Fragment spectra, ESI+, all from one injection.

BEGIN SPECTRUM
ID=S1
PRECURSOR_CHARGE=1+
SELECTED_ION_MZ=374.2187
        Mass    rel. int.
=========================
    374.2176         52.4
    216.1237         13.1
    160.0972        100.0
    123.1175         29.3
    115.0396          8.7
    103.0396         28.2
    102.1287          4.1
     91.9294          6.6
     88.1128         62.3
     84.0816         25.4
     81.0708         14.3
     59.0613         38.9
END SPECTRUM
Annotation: Fragments with one fitting formula: 123.1175 C9H15+, 115.0396 C5H7O3+, 103.0396 C4H7O3+, 88.1128 C5H14N+, 84.0816 C5H10N+, 81.0708 C6H9+, 59.0613 C2H7N2+. Commonly read as 84.0816 (lysine or pipecolate immonium), though other structures fit. RT = 121 s

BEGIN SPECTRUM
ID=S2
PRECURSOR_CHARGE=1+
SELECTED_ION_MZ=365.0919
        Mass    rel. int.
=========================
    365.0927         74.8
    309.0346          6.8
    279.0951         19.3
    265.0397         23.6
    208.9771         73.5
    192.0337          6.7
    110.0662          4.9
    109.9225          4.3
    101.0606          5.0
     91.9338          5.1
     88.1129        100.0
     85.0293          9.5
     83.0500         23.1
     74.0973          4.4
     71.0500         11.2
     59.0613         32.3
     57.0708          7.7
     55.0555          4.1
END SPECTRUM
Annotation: Ion formula probably C17H19ClN3O2S+. What was isolated is the M+1 isotope of that ion. (p = 0.58). RT = 123 s

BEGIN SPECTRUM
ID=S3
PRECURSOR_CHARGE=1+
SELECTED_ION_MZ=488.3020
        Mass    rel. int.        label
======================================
    135.0810          5.4    C9H11O+
    119.0861         21.8     C9H11+
    102.1286          5.7    C6H16N+
     88.1129         29.7    C5H14N+
     74.0973        100.0    C4H12N+
     59.0614         39.2
END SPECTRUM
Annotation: Tentatively glycocholic acid, CC(CCC(=O)NCC(=O)O)C1CCC2C3C(O)CC4CC(O)CCC4(C)C3CC(O)C12C (C26H43NO6, [M+Na]+). Another ion of the same compound would help confirm this. (p = 0.55). RT = 121 s

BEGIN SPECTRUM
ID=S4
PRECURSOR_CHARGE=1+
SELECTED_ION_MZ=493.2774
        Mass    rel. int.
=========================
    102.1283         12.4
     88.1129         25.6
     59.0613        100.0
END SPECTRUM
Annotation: Fragments with one fitting formula: 102.1283 C6H16N+, 88.1129 C5H14N+, 59.0613 C2H7N2+. RT = 121 s

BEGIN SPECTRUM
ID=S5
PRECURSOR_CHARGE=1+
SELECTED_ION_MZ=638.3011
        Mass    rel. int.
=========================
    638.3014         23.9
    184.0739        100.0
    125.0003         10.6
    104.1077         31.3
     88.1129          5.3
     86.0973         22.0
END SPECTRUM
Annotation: Fragments with one fitting formula: 104.1077 C5H14NO+, 88.1129 C5H14N+, 86.0973 C5H12N+. Commonly read as 104.1077 (choline), though other structures fit. RT = 121 s

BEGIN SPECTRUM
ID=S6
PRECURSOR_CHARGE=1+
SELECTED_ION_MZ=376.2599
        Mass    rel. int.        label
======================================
    376.2604        100.0 C21H34N3O3+ precursor
    302.1875         15.9 C17H24N3O2+ loss of C4H10O
    293.1869          7.4 C16H25N2O3+ loss of C5H9N
    292.2038          8.0 C16H26N3O2+ loss of C5H8O
    209.1289          3.9 C11H17N2O2+
     91.9327         11.9
     88.1129         96.1    C5H14N+
     59.0613         30.2    C2H7N2+
     57.0708         16.9      C4H9+
END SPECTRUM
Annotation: Likely formula C21H33N3O3 ([M+H]+, ion C21H34N3O3+). This scan alone may not settle the call. (p = 0.72). RT = 122 s.
Possible structures for C21H33N3O3 [M+H]+ (probability): 0.29 CC(C)(C)C(=O)Nc1cc(NC(=O)C(C)(C)C)cc(NC(=O)C(C)(C)C)c1 | 0.06 CC(C)(C)C(=O)c1c(N)c(C(=O)C(C)(C)C)c(N)c(C(=O)C(C)(C)C)c1N | 0.04 CC(C)(C)C(=O)Nc1cccc(NC(=O)C(C)(C)C)c1NC(=O)C(C)(C)C | 0.03 CC(C)CC(=O)Nc1cc(NC(=O)C(C)(C)C)cc(NC(=O)C(C)(C)C)c1 | 0.58 not listed

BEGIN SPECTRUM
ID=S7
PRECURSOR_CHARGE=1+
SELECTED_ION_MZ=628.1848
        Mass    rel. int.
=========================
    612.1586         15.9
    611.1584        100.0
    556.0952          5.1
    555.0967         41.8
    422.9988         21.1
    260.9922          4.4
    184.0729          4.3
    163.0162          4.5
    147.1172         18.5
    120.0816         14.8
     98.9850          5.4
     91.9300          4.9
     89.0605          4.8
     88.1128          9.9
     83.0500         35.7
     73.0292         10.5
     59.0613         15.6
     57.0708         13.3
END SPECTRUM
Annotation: Losses from the precursor: NH3 to 611.1584. Fragments with one fitting formula: 147.1172 C11H15+, 120.0816 C8H10N+, 88.1128 C5H14N+, 73.0292 C3H5O2+, 59.0613 C2H7N2+, 57.0708 C4H9+. Formula candidates: C34H31ClN3O7+ (88% of fragment height). RT = 122 s

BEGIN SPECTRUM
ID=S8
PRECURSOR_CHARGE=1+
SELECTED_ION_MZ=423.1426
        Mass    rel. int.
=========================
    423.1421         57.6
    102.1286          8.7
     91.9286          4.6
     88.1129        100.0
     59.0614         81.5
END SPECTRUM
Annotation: Ion formula C22H24NaO7+; adduct and structure open. Another ion of the same compound would help confirm this. Much of the strong signal is not assigned to this ion. RT = 124 s

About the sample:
Organism: Homo sapiens
Instrument: Q-Exactive
Preparation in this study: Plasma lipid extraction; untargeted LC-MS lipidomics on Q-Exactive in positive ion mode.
Material: plasma
Method: positive mode LC-MS, Q-Exactive
Clinical group: early-stage lung cancer
Data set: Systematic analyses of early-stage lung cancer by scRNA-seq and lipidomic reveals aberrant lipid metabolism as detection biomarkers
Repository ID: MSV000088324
